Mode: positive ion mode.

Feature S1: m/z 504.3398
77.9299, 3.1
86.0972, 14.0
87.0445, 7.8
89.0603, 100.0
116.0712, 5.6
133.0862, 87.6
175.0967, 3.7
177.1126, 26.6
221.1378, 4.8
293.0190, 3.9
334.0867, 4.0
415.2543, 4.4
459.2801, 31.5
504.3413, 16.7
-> [M+NH4]+ of C22H46O11; best candidate, uncertain: CCOCCOCCOCCOCCOCCOCCOCCOCCOCCOCCO. Class: Organooxygen compounds. (p = 0.63). tR 238 s.
Fragment ions: 504.3413: C22H50NO11+ precursor; 459.2801: C20H43O11+; 415.2543: C18H39O10+; 177.1126: C8H17O4+; 133.0862: C6H13O3+; 89.0603: C4H9O2+; 87.0445: C4H7O2+
Candidates for C22H46O11 [M+NH4]+, with the chance of each: CCOCCOCCOCCOCCOCCOCCOCCOCCOCCOCCO 63%; OCCOCCOCCOCCOCCCCOCCOCCOCCOCCOCCO 3%; something else 34%

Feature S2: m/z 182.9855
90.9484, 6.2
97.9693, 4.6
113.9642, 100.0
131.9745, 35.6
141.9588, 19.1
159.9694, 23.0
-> Likely inorganic or metal-containing ion. (p = 0.80). tR 109 s.

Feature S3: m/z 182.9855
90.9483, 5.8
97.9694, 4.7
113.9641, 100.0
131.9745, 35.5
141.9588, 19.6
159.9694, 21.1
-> Likely inorganic or metal-containing ion. (p = 0.80). tR 80 s.

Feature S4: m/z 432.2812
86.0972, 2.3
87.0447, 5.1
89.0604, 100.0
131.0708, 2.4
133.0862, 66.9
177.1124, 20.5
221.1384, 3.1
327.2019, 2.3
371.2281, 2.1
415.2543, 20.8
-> [M+NH4]+ of C18H38O10, probably Nonaethylene glycol, OCCOCCOCCOCCOCCOCCOCCOCCOCCO. Class: Organooxygen compounds. (p = 0.88). tR 226 s.
Fragment ions: 415.2543: C18H39O10+; 177.1124: C8H17O4+ (piece *CCOCCOCCOCCO); 133.0862: C6H13O3+ (piece *CCOCCOCCO); 89.0604: C4H9O2+ (piece *CCOCCO); 87.0447: C4H7O2+
Candidates for C18H38O10 [M+NH4]+, with the chance of each: Nonaethylene glycol, OCCOCCOCCOCCOCCOCCOCCOCCOCCO 88%; something else 12%

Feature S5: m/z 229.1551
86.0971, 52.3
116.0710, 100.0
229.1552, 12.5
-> [M+H]+ of C11H20N2O3; a weak lead is H-Ile-Pro-OH, CCC(C)C(N)C(=O)N1CCCC1C(=O)O or something close to it. Class: Carboxylic acids and derivatives. (p = 0.51). tR 147 s.
Fragment ions: 229.1552: C11H21N2O3+ precursor; 116.0710: C5H10NO2+; 86.0971: C5H12N+
Candidates for C11H20N2O3 [M+H]+, with the chance of each: H-Ile-Pro-OH, CCC(C)C(N)C(=O)N1CCCC1C(=O)O 18%; Leucylproline, CC(C)CC(N)C(=O)N1CCCC1C(=O)O 14%; something else 68%

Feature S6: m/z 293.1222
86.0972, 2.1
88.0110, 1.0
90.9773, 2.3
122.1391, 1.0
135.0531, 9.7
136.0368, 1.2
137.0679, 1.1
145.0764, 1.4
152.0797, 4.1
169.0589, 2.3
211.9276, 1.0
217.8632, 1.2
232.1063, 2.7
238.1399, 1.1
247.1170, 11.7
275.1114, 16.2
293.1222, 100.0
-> Likely formula C11H18N4O4 ([M+Na]+, ion C11H18N4NaO4+). Class: Carboxylic acids and derivatives. A better scan would help confirm this. (p = 0.88). tR 55 s.
Fragment ions: 293.1222: C11H18N4NaO4+ precursor; 275.1114: C11H16N4NaO3+; 247.1170: C10H16N4NaO2+; 232.1063: C10H15N3NaO2+; 169.0589: C5H10N2NaO3+; 152.0797: C5H11N3NaO+; 145.0764: C9H9N2+; 136.0368: C5H7NNaO2+; 135.0531: C5H8N2NaO+; 86.0972: C5H12N+

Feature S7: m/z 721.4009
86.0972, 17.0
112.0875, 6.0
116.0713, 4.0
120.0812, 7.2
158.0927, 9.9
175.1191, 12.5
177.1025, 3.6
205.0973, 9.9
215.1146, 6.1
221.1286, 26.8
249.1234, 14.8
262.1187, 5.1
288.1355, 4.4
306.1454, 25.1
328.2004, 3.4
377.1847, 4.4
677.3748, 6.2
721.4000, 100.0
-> Tentative composition C32H53N10O9+. (p = 0.58). tR 216 s.
Fragment ions: 721.4000: C32H53N10O9+ precursor; 677.3748: C30H49N10O8+; 328.2004: C15H22N9+; 306.1454: C15H20N3O4+; 288.1355: C15H18N3O3+; 262.1187: C13H16N3O3+; 249.1234: C13H17N2O3+; 221.1286: C12H17N2O2+; 215.1146: C8H15N4O3+; 205.0973: C11H13N2O2+; 177.1025: C10H13N2O+; 175.1191: C6H15N4O2+; 158.0927: C6H12N3O2+; 120.0812: C8H10N+; 116.0713: C5H10NO2+; 112.0875: C5H10N3+; 86.0972: C5H12N+
Candidates for C32H52N10O9 [M+H]+, with the chance of each: CC(C)CC(NC(=O)C(C)NC(=O)CNC(=O)C(Cc1ccccc1)NC(=O)C(N)C(C)O)C(=O)NCC(=O)NC(CCCN=C(N)N)C(=O)O (in silico) 15%; something else 85%

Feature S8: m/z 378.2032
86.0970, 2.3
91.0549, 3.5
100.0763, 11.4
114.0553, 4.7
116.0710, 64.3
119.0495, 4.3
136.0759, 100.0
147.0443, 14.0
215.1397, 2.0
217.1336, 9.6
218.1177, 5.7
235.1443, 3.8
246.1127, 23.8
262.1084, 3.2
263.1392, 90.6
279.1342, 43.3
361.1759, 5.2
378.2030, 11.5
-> [M+H]+ of C19H27N3O5; a weak lead is Val-Tyr-Pro, CC(C)C(N)C(=O)NC(Cc1ccc(O)cc1)C(=O)N1CCCC1C(=O)O or something close to it. Class: Carboxylic acids and derivatives. (p = 0.52). tR 184 s.
Fragment ions: 378.2030: C19H28N3O5+ precursor; 361.1759: C19H25N2O5+; 279.1342: C14H19N2O4+; 263.1392: C14H19N2O3+; 246.1127: C14H16NO3+; 218.1177: C13H16NO2+; 217.1336: C13H17N2O+; 147.0443: C9H7O2+; 136.0759: C8H10NO+; 119.0495: C8H7O+; 116.0710: C5H10NO2+; 114.0553: C5H8NO2+; 100.0763: C5H10NO+
Candidates for C19H27N3O5 [M+H]+, with the chance of each: Val-Tyr-Pro, CC(C)C(N)C(=O)NC(Cc1ccc(O)cc1)C(=O)N1CCCC1C(=O)O 13%; NCCCCC(=O)NC(Cc1ccc(O)cc1)C(=O)N1CCCC1C(=O)O (in silico) 11%; Tyr-Val-Pro, CC(C)C(NC(=O)C(N)Cc1ccc(O)cc1)C(=O)N1CCCC1C(=O)O 7%; something else 69%

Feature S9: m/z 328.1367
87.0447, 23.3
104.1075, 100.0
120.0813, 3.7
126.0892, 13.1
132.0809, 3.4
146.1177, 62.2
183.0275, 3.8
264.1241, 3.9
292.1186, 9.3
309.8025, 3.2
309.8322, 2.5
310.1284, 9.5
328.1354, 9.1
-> Tentative composition C13H23NNaO7+. This ion alone may not settle the call. (p = 0.79). tR 57 s.
Fragment ions: 328.1354: C13H23NNaO7+ precursor; 146.1177: C7H16NO2+; 126.0892: C5H13NNaO+; 104.1075: C5H14NO+; 87.0447: C4H7O2+

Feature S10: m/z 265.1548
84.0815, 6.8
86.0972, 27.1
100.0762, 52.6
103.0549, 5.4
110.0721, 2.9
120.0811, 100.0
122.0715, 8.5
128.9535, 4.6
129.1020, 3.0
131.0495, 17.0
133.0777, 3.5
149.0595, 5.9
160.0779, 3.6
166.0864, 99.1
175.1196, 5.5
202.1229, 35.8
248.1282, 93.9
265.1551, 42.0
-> [M+H]+ of C14H20N2O3; best candidate, uncertain: 2-(5-aminopentanoylamino)-3-phenylpropanoic acid, NCCCCC(=O)NC(Cc1ccccc1)C(=O)O. Class: Carboxylic acids and derivatives. (p = 0.59). tR 189 s.
Fragment ions: 265.1551: C14H21N2O3+ precursor; 248.1282: C14H18NO3+; 202.1229: C13H16NO+; 166.0864: C9H12NO2+; 149.0595: C9H9O2+; 131.0495: C9H7O+; 120.0811: C8H10N+; 103.0549: C8H7+; 100.0762: C5H10NO+; 86.0972: C5H12N+; 84.0815: C5H10N+
Candidates for C14H20N2O3 [M+H]+, with the chance of each: 2-(5-aminopentanoylamino)-3-phenylpropanoic acid, NCCCCC(=O)NC(Cc1ccccc1)C(=O)O 59%; something else 41%

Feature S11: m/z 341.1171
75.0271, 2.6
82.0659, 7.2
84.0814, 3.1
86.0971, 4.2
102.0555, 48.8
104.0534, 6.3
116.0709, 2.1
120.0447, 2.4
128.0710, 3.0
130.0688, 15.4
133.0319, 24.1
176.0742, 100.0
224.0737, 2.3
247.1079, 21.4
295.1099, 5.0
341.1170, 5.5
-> Tentative composition C15H21N2O5S+. (p = 0.60). tR 203 s.
Fragment ions: 341.1170: C15H21N2O5S+ precursor; 247.1079: C13H15N2O3+; 176.0742: C7H14NO2S+; 133.0319: C5H9O2S+; 130.0688: C6H12NS+; 104.0534: C4H10NS+; 102.0555: C4H8NO2+; 86.0971: C5H12N+; 82.0659: C5H8N+

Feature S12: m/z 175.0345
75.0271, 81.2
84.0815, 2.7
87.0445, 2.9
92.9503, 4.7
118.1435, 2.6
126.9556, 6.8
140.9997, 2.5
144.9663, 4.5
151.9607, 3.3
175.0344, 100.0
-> Formula candidates: C8H12ClS+ (score 0.09, explains 37%). tR 145 s.

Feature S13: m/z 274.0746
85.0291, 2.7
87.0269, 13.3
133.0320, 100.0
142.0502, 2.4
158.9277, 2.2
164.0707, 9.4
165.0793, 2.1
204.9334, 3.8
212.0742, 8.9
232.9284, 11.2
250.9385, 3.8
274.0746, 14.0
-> Tentative composition C11H16NO5S+. Class: Carboxylic acids and derivatives. (p = 0.77). tR 149 s.
Fragment ions: 274.0746: C11H16NO5S+ precursor; 212.0742: C10H14NO2S+; 164.0707: C9H10NO2+; 133.0320: C5H9O2S+; 87.0269: C4H7S+

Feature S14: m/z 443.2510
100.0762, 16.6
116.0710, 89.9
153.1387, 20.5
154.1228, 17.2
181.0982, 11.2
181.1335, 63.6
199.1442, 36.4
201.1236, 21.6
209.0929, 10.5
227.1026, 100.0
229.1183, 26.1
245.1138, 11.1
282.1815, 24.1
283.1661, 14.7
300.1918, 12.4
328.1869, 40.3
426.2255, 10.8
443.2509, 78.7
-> Likely formula C20H34N4O7 ([M+H]+, ion C20H35N4O7+). Class: Carboxylic acids and derivatives. (p = 0.82). tR 174 s.
Fragment ions: 443.2509: C20H35N4O7+ precursor; 426.2255: C20H32N3O7+; 328.1869: C15H26N3O5+; 300.1918: C14H26N3O4+; 283.1661: C14H23N2O4+; 282.1815: C14H24N3O3+; 245.1138: C10H17N2O5+; 229.1183: C10H17N2O4+; 227.1026: C10H15N2O4+; 209.0929: C10H13N2O3+; 201.1236: C9H17N2O3+; 199.1442: C10H19N2O2+; 181.1335: C10H17N2O+; 181.0982: C9H13N2O2+; 154.1228: C9H16NO+; 153.1387: C9H17N2+; 116.0710: C5H10NO2+; 100.0762: C5H10NO+

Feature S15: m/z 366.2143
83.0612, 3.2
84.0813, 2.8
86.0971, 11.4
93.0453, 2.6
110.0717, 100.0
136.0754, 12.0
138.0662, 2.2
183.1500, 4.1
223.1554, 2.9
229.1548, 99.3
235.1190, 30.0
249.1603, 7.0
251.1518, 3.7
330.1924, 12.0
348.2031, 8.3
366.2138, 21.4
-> [M+H]+ of C17H27N5O4; a weak lead is CCC(C)C(NC(=O)C1CCCN1C(=O)C(N)Cc1cnc[nH]1)C(=O)O or something close to it. (p = 0.52). tR 165 s.
Fragment ions: 366.2138: C17H28N5O4+ precursor; 348.2031: C17H26N5O3+; 330.1924: C17H24N5O2+; 249.1603: C14H21N2O2+; 235.1190: C11H15N4O2+; 229.1548: C11H21N2O3+; 183.1500: C10H19N2O+; 136.0754: C8H10NO+; 110.0717: C5H8N3+; 86.0971: C5H12N+
Candidates for C17H27N5O4 [M+H]+, with the chance of each: CC(C)CC(NC(=O)C1CCCN1C(=O)C(N)Cc1cnc[nH]1)C(=O)O 29%; CCC(C)C(NC(=O)C1CCCN1C(=O)C(N)Cc1cnc[nH]1)C(=O)O 21%; something else 50%

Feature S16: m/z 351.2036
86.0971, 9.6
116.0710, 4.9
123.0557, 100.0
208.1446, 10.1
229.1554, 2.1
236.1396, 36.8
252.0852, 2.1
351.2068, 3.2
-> Likely formula C17H26N4O4 ([M+H]+, ion C17H27N4O4+). Class: Carboxylic acids and derivatives. (p = 0.79). tR 223 s.
Fragment ions: 351.2068: C17H27N4O4+ precursor; 236.1396: C12H18N3O2+; 208.1446: C11H18N3O+; 123.0557: C6H7N2O+; 116.0710: C5H10NO2+; 86.0971: C5H12N+

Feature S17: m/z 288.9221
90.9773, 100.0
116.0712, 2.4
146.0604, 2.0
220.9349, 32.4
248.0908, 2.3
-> Likely inorganic or metal-containing ion. (p = 0.65). tR 236 s.

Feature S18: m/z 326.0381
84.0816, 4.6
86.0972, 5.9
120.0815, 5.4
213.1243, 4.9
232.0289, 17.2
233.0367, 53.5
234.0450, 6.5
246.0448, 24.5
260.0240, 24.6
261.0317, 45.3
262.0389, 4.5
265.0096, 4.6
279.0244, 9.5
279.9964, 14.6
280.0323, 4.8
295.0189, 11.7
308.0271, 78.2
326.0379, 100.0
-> [M+H]+ of C11H11N5O3S2, probably Urothion, CSc1c(C(O)CO)sc2nc3nc(N)[nH]c(=O)c3nc12. Class: Pteridines and derivatives. (p = 0.76). tR 176 s.
Fragment ions: 326.0379: C11H12N5O3S2+ precursor; 308.0271: C11H10N5O2S2+; 295.0189: C10H9N5O2S2+•; 280.0323: C10H10N5OS2+; 279.9964: C9H6N5O2S2+; 279.0244: C10H9N5OS2+•; 262.0389: C10H8N5O2S+; 261.0317: C10H7N5O2S+•; 260.0240: C10H6N5O2S+; 246.0448: C10H8N5OS+; 234.0450: C9H8N5OS+; 233.0367: C9H7N5OS+•; 232.0289: C9H6N5OS+; 120.0815: C8H10N+
Candidates for C11H11N5O3S2 [M+H]+, with the chance of each: Urothion, CSc1c(C(O)CO)sc2nc3nc(N)[nH]c(=O)c3nc12 76%; something else 24%

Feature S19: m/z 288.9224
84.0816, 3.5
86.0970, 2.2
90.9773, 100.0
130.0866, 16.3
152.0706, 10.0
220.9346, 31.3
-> Likely inorganic or metal-containing ion. A better scan would help confirm this. (p = 0.78). tR 179 s.

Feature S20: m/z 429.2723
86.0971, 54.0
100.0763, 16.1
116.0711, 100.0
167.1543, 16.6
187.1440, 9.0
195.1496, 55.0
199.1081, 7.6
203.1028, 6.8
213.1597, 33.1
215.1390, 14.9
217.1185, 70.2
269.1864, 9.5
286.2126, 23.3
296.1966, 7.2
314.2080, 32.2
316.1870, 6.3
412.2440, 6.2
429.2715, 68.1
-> Likely formula C20H36N4O6 ([M+H]+, ion C20H37N4O6+). (p = 0.85). tR 202 s.
Fragment ions: 429.2715: C20H37N4O6+ precursor; 412.2440: C20H34N3O6+; 316.1870: C14H26N3O5+; 314.2080: C15H28N3O4+; 296.1966: C15H26N3O3+; 286.2126: C14H28N3O3+; 269.1864: C14H25N2O3+; 217.1185: C9H17N2O4+; 215.1390: C10H19N2O3+; 213.1597: C11H21N2O2+; 203.1028: C8H15N2O4+; 199.1081: C9H15N2O3+; 195.1496: C11H19N2O+; 187.1440: C9H19N2O2+; 167.1543: C10H19N2+; 116.0711: C5H10NO2+; 100.0763: C5H10NO+; 86.0971: C5H12N+

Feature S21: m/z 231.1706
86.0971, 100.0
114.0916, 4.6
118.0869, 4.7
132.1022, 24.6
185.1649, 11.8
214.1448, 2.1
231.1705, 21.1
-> [M+H]+ of C11H22N2O3; a weak lead is H-Ile-Val-OH, CCC(C)C(N)C(=O)NC(C(=O)O)C(C)C or something close to it. Class: Carboxylic acids and derivatives. (p = 0.50). tR 124 s.
Fragment ions: 231.1705: C11H23N2O3+ precursor; 185.1649: C10H21N2O+; 132.1022: C6H14NO2+; 118.0869: C5H12NO2+; 114.0916: C6H12NO+; 86.0971: C5H12N+
Candidates for C11H22N2O3 [M+H]+, with the chance of each: H-Ile-Val-OH, CCC(C)C(N)C(=O)NC(C(=O)O)C(C)C 50%; Leucylvaline, CC(C)CC(N)C(=O)NC(C(=O)O)C(C)C 6%; something else 44%

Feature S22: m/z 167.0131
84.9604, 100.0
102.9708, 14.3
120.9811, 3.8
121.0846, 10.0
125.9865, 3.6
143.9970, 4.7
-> Likely inorganic or metal-containing ion. (p = 0.80). tR 62 s.

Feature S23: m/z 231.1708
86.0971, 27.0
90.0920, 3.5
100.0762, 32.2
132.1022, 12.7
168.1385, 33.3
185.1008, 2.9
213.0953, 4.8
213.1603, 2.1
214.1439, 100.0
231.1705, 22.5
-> [M+H]+ of C11H22N2O3; a weak lead is 2-(5-aminopentanoylamino)-4-methylpentanoic acid, CC(C)CC(NC(=O)CCCCN)C(=O)O or something close to it. Class: Carboxylic acids and derivatives. (p = 0.64). tR 162 s.
Fragment ions: 231.1705: C11H23N2O3+ precursor; 214.1439: C11H20NO3+; 168.1385: C10H18NO+; 132.1022: C6H14NO2+; 100.0762: C5H10NO+; 86.0971: C5H12N+
Candidates for C11H22N2O3 [M+H]+, with the chance of each: 2-(5-aminopentanoylamino)-4-methylpentanoic acid, CC(C)CC(NC(=O)CCCCN)C(=O)O 64%; something else 36%

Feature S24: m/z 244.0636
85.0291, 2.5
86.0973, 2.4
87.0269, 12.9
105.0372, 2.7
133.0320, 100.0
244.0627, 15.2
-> Formula candidates: C10H14NO4S+ (score 0.83, explains 95%). Top candidate: [M+H]+ of C10H13NO4S. Under C10H14NO4S+: peaks explained: 133.0320 C5H9O2S+, 87.0269 C4H7S+. tR 149 s.

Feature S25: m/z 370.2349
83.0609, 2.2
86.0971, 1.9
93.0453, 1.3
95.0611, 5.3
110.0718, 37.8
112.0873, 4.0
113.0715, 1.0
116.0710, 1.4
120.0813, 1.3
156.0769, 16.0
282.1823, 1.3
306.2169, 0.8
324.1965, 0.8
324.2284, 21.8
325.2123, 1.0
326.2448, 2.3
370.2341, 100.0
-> Tentative composition C18H32N3O5+. Class: Carboxylic acids and derivatives. (p = 0.84). tR 227 s.
Fragment ions: 370.2341: C18H32N3O5+ precursor; 326.2448: C17H32N3O3+; 324.2284: C17H30N3O3+; 156.0769: C6H10N3O2+; 112.0873: C5H10N3+; 110.0718: C5H8N3+; 95.0611: C5H7N2+; 86.0971: C5H12N+; 83.0609: C4H7N2+

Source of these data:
Organism or sample type: Mus musculus
Mass spectrometer: Q Exactive
Extract: methanol-water (4:1)
Health: healthy
Treatment: iron-deficient diet
Material: feces
Method: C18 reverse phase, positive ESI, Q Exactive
Time: day 75
Data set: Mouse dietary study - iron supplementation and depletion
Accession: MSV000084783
